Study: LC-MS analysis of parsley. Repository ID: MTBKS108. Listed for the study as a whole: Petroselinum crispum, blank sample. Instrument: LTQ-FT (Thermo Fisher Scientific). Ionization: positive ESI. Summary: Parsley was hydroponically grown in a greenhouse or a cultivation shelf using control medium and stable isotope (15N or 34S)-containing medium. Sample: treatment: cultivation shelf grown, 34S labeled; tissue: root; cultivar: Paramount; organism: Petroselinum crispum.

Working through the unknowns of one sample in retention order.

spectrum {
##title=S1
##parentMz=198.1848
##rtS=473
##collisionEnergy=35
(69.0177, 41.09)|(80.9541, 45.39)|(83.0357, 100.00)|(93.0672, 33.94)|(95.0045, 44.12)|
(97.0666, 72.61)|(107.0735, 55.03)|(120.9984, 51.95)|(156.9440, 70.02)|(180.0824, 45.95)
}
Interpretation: Ion formula probably C12H24NO+. A better scan would help confirm this. Much of the strong signal is not assigned to this ion.

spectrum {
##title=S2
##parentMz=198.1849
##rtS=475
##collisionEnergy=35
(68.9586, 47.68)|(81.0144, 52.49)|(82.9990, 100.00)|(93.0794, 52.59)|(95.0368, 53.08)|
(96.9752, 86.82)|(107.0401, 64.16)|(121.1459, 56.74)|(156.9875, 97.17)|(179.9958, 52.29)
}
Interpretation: Ion formula probably C12H24NO+. Much of the strong signal is not assigned to this ion.

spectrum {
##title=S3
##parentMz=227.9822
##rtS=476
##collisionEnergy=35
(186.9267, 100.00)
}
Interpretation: Likely inorganic or metal-containing ion.

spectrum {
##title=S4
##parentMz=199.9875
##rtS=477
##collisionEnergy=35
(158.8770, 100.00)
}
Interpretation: Likely inorganic or metal-containing ion.

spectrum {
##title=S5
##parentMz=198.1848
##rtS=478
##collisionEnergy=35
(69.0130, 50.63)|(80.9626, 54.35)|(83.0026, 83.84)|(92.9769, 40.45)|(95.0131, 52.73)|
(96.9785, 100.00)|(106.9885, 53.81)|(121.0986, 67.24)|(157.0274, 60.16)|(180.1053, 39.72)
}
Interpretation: Ion formula probably C12H24NO+. A better scan would help confirm this. Much of the strong signal is not assigned to this ion.

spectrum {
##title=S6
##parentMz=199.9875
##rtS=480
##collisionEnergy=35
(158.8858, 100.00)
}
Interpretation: Likely inorganic or metal-containing ion. A better scan would help confirm this. The spectrum may be mixed.

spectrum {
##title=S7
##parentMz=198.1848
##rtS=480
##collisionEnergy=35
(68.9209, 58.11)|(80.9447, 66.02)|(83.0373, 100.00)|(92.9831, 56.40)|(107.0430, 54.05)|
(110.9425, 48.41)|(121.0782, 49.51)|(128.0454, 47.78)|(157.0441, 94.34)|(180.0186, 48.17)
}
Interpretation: Ion formula probably C12H24NO+. Much of the strong signal is not assigned to this ion.

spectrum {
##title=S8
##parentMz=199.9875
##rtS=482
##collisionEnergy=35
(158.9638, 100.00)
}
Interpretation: Likely inorganic or metal-containing ion. A better scan would help confirm this.

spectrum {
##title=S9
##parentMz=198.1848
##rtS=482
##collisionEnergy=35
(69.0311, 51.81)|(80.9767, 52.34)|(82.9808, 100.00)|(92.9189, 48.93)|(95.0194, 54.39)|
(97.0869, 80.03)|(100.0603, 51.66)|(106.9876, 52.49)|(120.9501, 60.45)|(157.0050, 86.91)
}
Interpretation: Ion formula probably C12H24NO+. Much of the strong signal is not assigned to this ion.

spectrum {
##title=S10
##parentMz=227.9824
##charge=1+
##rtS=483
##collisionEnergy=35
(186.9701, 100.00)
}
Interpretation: Likely inorganic or metal-containing ion.

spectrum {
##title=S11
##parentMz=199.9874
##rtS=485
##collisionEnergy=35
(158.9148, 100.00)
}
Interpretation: Likely inorganic or metal-containing ion. A better scan would help confirm this.

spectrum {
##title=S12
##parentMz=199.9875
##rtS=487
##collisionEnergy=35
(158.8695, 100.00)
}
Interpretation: Likely inorganic or metal-containing ion. A better scan would help confirm this. The spectrum may be mixed.

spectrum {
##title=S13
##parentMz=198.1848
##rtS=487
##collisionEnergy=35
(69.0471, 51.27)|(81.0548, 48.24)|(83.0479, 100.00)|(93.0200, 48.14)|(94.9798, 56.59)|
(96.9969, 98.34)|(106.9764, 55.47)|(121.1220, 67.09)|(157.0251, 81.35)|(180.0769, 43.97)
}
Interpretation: Ion formula probably C12H24NO+. Much of the strong signal is not assigned to this ion.

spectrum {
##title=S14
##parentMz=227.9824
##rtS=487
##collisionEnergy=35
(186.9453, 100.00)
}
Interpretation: Likely inorganic or metal-containing ion.

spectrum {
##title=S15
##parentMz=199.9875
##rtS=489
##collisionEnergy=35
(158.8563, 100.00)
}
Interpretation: Likely inorganic or metal-containing ion. A better scan would help confirm this. The spectrum may be mixed.

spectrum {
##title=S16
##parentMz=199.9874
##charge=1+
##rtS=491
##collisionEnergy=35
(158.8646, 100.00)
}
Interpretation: Likely inorganic or metal-containing ion. A better scan would help confirm this.

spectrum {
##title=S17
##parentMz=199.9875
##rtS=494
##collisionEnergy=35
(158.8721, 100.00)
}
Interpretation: Likely inorganic or metal-containing ion. A better scan would help confirm this.

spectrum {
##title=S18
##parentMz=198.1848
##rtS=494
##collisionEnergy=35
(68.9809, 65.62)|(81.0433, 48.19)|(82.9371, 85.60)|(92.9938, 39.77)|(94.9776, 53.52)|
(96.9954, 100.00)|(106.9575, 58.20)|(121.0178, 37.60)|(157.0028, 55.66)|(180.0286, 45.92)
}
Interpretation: Ion formula probably C12H24NO+. Much of the strong signal is not assigned to this ion.

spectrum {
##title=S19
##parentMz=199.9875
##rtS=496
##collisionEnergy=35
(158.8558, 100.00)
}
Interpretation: Likely inorganic or metal-containing ion. A better scan would help confirm this. The spectrum may be mixed.

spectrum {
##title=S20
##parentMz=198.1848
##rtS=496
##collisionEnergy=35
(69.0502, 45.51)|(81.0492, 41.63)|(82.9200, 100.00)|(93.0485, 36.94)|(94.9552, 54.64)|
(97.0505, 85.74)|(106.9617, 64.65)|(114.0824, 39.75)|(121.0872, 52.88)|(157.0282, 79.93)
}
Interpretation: Unknown.

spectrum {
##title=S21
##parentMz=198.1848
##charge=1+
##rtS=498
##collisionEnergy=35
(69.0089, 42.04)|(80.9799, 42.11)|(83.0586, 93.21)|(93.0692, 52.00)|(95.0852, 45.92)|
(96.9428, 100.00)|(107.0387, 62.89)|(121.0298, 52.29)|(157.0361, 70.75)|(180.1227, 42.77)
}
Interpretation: Ion formula probably C12H24NO+. Much of the strong signal is not assigned to this ion.

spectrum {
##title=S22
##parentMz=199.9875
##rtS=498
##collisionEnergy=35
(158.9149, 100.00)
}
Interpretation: Likely inorganic or metal-containing ion. A better scan would help confirm this.

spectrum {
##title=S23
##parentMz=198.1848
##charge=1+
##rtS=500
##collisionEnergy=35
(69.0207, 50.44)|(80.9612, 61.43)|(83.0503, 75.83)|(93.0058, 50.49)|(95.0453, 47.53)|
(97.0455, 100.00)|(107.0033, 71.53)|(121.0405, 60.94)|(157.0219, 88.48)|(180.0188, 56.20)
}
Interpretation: Ion formula probably C12H24NO+. Much of the strong signal is not assigned to this ion.

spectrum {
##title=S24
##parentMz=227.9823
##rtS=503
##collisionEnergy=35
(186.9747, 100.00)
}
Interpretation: Likely inorganic or metal-containing ion. A better scan would help confirm this.

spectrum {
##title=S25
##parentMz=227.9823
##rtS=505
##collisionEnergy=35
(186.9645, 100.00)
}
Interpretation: Likely inorganic or metal-containing ion.

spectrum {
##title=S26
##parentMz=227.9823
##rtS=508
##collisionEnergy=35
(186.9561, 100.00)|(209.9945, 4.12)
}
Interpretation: Likely inorganic or metal-containing ion. A better scan would help confirm this.

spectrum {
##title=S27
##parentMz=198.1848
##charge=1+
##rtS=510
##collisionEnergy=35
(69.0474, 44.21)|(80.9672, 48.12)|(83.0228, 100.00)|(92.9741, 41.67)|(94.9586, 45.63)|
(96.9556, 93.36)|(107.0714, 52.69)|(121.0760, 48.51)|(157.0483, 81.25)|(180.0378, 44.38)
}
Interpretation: No confident match or formula.

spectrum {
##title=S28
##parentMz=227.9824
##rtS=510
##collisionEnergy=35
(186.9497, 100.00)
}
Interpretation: Likely inorganic or metal-containing ion.

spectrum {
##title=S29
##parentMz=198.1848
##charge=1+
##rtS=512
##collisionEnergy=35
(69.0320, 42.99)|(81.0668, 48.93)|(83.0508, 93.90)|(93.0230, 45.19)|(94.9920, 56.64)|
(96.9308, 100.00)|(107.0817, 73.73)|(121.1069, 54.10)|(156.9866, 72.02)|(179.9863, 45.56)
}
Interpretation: Ion formula probably C12H24NO+. Much of the strong signal is not assigned to this ion. The spectrum may be mixed.

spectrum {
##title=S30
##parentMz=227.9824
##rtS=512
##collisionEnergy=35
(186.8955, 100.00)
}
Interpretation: Likely inorganic or metal-containing ion.
